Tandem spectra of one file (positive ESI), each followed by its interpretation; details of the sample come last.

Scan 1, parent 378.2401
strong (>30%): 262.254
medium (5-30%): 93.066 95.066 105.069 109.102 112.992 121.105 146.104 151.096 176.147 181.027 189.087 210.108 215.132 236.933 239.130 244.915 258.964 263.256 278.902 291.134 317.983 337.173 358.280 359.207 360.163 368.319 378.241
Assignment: Composition C18H37NO5P+; not identified further. Some main peaks are unassigned, so the spectrum may be mixed. tR 391 s.

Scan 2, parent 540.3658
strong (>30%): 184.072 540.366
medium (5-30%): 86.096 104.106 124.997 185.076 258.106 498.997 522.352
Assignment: Composition C26H55NO8P+; not identified further. A better scan would help confirm this. tR 392 s.
Peak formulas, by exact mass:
m/z 540.366 C26H55NO8P+ precursor
m/z 522.352 C26H53NO7P+
m/z 184.072 C9H12O4+•
m/z 104.106 C5H14NO+
m/z 86.096 C5H12N+

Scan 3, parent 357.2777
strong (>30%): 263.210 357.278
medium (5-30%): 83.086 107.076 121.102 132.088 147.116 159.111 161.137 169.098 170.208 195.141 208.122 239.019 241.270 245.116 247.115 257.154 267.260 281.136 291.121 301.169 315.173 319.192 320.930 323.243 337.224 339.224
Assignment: Composition C24H37O2+; not identified further. A better scan would help confirm this. Some main peaks are unassigned, so the spectrum may be mixed. tR 392 s.

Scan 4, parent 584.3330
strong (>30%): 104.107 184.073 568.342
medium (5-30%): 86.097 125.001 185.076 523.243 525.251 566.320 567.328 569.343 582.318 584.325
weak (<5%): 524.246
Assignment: Tentatively the lipid PC 22:5 (C30H50NO8P, [M+H]+). A better scan would help confirm this. tR 394 s.
Peak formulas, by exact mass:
m/z 184.073 C5H15NO4P+
m/z 104.107 C5H14NO+
m/z 86.097 C5H12N+

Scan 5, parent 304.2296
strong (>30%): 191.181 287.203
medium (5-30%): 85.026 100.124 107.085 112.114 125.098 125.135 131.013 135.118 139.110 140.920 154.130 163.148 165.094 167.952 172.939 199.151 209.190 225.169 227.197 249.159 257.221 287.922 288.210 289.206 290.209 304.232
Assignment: Best ion formula, uncertain: C16H34NO2S+. A better scan would help confirm this. tR 395 s.

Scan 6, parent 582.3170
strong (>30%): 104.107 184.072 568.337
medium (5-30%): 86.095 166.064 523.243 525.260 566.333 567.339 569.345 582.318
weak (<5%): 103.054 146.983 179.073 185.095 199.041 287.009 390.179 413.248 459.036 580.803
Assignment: Best ion formula, uncertain: C28H50NNaO8P+. tR 395 s.

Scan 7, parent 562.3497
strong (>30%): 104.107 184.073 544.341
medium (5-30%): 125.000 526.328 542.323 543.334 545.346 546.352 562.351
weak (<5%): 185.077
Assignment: Best ion formula, uncertain: C28H53NO8P+. tR 398 s.

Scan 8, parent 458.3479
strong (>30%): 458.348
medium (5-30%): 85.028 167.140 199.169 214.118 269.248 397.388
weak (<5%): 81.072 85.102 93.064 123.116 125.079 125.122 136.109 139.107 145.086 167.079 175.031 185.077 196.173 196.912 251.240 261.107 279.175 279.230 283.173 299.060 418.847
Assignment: Best ion formula, uncertain: C25H48NO6+. A better scan would help confirm this. tR 400 s.

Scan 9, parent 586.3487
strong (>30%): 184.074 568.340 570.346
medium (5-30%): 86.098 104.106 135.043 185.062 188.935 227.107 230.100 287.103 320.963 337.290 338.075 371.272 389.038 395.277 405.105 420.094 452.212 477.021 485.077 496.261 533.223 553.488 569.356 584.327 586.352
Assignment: Likely the lipid PC 22:4 (C30H52NO8P, [M+H]+). tR 404 s.
Peak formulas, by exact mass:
m/z 586.352 C30H53NO8P+ precursor
m/z 568.340 C30H51NO7P+
m/z 371.272 C28H35+
m/z 227.107 C15H15O2+
m/z 184.074 C5H15NO4P+
m/z 135.043 C8H7O2+
m/z 104.106 C5H14NO+

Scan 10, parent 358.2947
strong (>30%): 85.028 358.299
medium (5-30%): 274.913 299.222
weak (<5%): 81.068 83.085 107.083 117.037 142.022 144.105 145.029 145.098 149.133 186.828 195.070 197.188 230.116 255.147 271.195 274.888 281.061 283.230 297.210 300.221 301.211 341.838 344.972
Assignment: Mass differences fit C3H9N to 299.222. Small ions: 149.133 C11H17+, 85.028 C4H5O2+, 83.085 C6H11+. Candidate ion formulas, none certain: C20H40NO4+ 0.37. tR 405 s.

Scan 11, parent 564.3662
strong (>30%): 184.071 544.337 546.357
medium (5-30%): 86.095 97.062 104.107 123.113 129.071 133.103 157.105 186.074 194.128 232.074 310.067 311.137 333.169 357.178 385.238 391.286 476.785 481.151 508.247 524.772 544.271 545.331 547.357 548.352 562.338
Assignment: Best ion formula, uncertain: C28H55NO8P+. A better scan would help confirm this. tR 405 s.

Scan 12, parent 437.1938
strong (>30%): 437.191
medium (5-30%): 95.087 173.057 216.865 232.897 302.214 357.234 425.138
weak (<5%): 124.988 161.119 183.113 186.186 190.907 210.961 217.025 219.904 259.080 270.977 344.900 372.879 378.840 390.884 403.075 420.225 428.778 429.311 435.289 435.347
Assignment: Best ion formula, uncertain: C24H30NaO6+. A better scan would help confirm this. tR 405 s.

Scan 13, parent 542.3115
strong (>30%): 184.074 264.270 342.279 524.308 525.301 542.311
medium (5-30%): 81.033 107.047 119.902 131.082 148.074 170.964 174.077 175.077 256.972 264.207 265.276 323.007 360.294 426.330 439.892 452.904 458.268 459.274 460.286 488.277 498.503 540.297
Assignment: Small ions: 174.077 C8H8N5+, 81.033 C5H5O+. tR 406 s.

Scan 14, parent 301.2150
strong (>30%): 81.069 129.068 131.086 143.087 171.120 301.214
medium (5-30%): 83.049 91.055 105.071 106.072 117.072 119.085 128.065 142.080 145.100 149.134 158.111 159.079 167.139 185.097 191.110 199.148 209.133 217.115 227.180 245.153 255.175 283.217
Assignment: Mass differences fit C4H8 to 245.153. Small ions: 131.086 C10H11+, 119.085 C9H11+, 83.049 C5H7O+, 81.069 C6H9+. tR 410 s.

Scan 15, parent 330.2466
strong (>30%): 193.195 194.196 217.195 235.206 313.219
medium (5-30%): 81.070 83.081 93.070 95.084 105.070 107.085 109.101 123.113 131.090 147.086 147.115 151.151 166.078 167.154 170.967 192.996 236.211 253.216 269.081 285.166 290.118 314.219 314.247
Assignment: Best ion formula, uncertain: C18H36NO2S+. A better scan would help confirm this. tR 415 s.
Peak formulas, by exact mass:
m/z 313.219 C18H33O2S+
m/z 253.216 C16H29O2+
m/z 217.195 C16H25+
m/z 193.195 C14H25+
m/z 109.101 C8H13+
m/z 107.085 C8H11+
m/z 105.070 C8H9+
m/z 95.084 C7H11+
m/z 93.070 C7H9+
m/z 81.070 C6H9+

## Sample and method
Source: Homo sapiens
Acquired on: maXis 4G
Preparation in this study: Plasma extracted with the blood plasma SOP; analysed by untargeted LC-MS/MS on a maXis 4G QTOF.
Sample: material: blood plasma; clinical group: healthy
Dataset: Nobel twin study blood plasma
